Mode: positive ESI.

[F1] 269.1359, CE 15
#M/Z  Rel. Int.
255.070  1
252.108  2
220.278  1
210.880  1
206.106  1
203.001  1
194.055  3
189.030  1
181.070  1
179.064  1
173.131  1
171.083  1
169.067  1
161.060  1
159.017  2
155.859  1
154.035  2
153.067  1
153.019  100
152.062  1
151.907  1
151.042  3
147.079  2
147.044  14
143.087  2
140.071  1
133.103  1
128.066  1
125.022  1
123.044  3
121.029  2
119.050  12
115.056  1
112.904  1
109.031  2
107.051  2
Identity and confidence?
Tentative formulas, best first: C14H21O5+ (54% of fragment height). The spectrum may be mixed. Elutes at 3.9 min.

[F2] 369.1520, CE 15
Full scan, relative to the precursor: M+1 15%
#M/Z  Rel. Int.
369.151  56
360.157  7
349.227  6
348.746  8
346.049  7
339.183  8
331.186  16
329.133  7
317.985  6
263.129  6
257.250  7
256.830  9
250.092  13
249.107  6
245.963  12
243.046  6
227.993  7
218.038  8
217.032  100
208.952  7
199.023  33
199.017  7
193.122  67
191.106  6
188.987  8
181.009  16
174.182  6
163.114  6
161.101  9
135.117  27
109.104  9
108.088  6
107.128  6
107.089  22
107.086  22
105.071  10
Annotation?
Ion formula probably C16H26NaO8+. Elutes at 3.9 min.
Peak formulas, by exact mass: 105.071 C8H9+; 107.086 C8H11+; 135.117 C10H15+; 181.009 C6H6NaO5+ loss of C10H20O3; 199.023 C8H7O6+ loss of C8H19NaO2; 217.032 C6H10NaO7+ loss of C10H16O; 243.046 C8H12NaO7+ loss of C8H14O; 263.129 C15H19O4+ loss of CH7NaO4; 369.151 C16H26NaO8+ precursor

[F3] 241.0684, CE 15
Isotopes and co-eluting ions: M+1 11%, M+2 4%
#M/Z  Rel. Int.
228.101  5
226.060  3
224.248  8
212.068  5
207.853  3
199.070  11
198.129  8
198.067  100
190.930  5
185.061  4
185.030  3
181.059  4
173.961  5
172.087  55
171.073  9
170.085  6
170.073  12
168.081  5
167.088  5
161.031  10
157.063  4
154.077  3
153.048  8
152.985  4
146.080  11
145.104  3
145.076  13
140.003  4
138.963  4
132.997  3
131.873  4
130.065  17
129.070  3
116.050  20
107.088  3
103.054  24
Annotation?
By mass alone: 103.054 C8H7+. Elutes at 3.9 min.

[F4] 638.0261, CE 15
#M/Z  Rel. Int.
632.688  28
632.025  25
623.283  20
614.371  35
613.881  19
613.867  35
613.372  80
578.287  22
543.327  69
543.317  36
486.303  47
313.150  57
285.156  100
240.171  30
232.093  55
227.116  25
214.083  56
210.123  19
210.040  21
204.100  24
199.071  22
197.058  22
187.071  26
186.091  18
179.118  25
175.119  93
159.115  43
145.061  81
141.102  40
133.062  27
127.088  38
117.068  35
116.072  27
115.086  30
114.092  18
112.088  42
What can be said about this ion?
By mass alone: 127.088 C6H11N2O+, 116.072 C5H10NO2+, 115.086 C5H11N2O+. The spectrum may be mixed. Elutes at 4.0 min.

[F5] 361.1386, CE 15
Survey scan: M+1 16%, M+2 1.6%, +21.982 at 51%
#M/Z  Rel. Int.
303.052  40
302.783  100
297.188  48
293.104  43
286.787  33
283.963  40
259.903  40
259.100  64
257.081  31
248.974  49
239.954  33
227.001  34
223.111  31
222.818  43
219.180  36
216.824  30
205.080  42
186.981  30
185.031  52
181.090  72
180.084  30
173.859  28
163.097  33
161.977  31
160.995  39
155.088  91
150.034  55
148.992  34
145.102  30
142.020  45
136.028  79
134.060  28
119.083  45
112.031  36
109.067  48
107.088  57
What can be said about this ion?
Ion formula probably C18H21N2O6+. A better scan would help confirm this. Elutes at 4.0 min.

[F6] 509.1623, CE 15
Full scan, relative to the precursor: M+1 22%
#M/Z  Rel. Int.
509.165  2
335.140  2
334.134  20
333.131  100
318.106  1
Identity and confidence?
Ion formula probably C22H30NaO12+. Elutes at 4.1 min.
Peak formulas, by exact mass: 333.131 C16H22NaO6+ loss of C6H8O6; 509.165 C22H30NaO12+ precursor

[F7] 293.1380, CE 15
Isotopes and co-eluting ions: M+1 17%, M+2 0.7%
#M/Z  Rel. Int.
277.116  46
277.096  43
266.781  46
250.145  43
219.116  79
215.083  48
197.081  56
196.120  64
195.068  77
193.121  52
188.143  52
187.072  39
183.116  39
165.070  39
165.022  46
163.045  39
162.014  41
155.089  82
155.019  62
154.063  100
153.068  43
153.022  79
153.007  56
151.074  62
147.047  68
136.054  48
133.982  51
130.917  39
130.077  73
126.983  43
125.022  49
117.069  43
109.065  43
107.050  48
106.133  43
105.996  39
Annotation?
Ion formula probably C16H21O5+. A better scan would help confirm this. Much of the strong signal is not assigned to this ion. Elutes at 4.2 min.

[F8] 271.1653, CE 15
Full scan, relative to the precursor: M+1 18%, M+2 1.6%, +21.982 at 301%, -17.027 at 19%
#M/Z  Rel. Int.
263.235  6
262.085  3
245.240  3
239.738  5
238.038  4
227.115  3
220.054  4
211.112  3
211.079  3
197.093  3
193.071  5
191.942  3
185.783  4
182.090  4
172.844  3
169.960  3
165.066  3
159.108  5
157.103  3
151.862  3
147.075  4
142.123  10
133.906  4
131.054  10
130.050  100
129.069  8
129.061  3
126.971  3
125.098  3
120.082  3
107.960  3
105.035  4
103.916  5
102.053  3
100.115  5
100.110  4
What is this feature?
Likely formula C13H22N2O4 ([M+H]+, ion C13H23N2O4+). Elutes at 4.2 min.
Peak formulas, by exact mass: 129.069 C10H9+ loss of C3H14N2O4; 130.050 C5H8NO3+ loss of C8H15NO; 142.123 C8H16NO+ loss of C5H7NO3

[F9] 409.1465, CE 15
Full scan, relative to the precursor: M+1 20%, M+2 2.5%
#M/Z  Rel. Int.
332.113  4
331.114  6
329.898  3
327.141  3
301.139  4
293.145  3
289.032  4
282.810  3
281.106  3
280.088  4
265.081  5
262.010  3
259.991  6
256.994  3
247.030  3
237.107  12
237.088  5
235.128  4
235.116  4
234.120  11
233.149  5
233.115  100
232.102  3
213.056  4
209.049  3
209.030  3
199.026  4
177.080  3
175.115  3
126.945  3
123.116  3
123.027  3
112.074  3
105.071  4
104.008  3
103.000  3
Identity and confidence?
Ion formula probably C18H26NaO9+. Elutes at 4.2 min.
Peak formulas, by exact mass: 233.115 C12H18NaO3+ loss of C6H8O6; 301.139 C16H22NaO4+ loss of C2H4O5; 331.114 C16H20NaO6+ loss of C2H6O3

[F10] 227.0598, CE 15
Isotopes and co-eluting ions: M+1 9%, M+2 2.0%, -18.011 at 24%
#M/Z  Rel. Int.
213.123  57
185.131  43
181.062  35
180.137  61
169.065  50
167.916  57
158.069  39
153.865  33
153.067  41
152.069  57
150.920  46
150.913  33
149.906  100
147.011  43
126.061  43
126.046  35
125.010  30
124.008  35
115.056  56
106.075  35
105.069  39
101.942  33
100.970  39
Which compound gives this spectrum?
Ion formula probably C8H11N4O2S+. A better scan would help confirm this. Much of the strong signal is not assigned to this ion. Elutes at 4.2 min.

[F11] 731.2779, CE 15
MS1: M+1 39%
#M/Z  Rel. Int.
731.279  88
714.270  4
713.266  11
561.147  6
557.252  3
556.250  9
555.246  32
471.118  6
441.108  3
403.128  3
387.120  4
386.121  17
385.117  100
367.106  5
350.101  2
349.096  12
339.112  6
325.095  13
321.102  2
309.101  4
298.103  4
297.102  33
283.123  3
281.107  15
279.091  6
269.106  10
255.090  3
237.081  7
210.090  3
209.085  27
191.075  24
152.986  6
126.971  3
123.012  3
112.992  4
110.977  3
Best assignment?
Losses from the precursor: H2O to 713.266, C6H8O6 to 555.246. Elutes at 4.3 min.

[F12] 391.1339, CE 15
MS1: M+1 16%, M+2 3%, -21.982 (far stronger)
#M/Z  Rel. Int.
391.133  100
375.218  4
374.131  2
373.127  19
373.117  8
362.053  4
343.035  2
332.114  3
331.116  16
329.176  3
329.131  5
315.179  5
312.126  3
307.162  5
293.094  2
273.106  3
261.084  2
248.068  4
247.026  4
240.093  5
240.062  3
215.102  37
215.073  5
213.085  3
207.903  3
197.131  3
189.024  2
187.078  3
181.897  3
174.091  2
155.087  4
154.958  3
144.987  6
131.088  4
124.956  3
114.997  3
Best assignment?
Losses from the precursor: C2H4O2 to 331.116, C6H8O6 to 215.102. By mass alone: 155.087 C12H11+. Elutes at 4.3 min.

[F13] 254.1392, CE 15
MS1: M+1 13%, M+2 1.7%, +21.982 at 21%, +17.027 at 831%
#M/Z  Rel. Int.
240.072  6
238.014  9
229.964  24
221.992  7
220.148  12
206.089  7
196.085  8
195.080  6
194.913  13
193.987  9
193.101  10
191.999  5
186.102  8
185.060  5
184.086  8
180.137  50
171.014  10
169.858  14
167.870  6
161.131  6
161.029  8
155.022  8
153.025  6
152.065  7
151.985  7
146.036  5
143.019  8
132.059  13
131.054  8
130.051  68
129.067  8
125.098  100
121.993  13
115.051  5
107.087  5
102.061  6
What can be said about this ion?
Ion formula probably C13H20NO4+. Much of the strong signal is not assigned to this ion. Elutes at 4.4 min.

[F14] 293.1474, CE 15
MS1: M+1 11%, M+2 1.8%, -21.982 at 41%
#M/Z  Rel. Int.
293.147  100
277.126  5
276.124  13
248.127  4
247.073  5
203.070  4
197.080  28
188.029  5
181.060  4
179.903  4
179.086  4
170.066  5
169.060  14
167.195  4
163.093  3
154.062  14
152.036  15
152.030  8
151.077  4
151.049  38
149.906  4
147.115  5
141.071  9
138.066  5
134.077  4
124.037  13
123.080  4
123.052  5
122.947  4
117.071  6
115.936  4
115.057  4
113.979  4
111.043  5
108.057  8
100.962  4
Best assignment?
Ion formula probably C13H22N2NaO4+. Elutes at 4.4 min.
Peak formulas, by exact mass: 113.979 CHNNaO4+ loss of C12H21N; 117.071 C9H9+ loss of C4H13N2NaO4; 123.052 C4H8N2NaO+ loss of C9H14O3; 123.080 C8H11O+ loss of C5H11N2NaO3; 124.037 C4H7NNaO2+ loss of C9H15NO2; 141.071 C11H9+ loss of C2H13N2NaO4; 169.060 C7H9N2O3+ loss of C6H13NaO; 181.060 C8H9N2O3+ loss of C5H13NaO; 203.070 C10H12NaO3+ loss of C3H10N2O; 248.127 C12H19NNaO3+ loss of CH3NO; 293.147 C13H22N2NaO4+ precursor

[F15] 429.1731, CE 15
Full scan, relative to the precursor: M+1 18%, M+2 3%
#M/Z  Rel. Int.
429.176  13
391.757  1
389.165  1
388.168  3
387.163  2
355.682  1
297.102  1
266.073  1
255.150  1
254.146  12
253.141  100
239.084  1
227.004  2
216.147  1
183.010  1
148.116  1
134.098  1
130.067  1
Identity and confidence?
Likely formula C18H30O10 ([M+Na]+, ion C18H30NaO10+). A better scan would help confirm this. Elutes at 4.4 min.
Peak formulas, by exact mass: 253.141 C12H22NaO4+ loss of C6H8O6; 429.176 C18H30NaO10+ precursor

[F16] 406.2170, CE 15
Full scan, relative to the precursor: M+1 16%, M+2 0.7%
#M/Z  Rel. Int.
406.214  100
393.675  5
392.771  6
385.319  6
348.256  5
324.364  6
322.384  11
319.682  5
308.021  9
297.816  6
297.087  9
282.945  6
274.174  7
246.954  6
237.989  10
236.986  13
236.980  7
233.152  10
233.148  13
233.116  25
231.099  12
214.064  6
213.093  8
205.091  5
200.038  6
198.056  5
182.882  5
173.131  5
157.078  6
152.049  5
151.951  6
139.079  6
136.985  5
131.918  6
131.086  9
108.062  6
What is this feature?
Losses from the precursor: C5H8O4 to 274.174. By mass alone: 131.086 C10H11+. Elutes at 4.5 min.

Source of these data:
Instrument: Waters SYNAPT G2-S
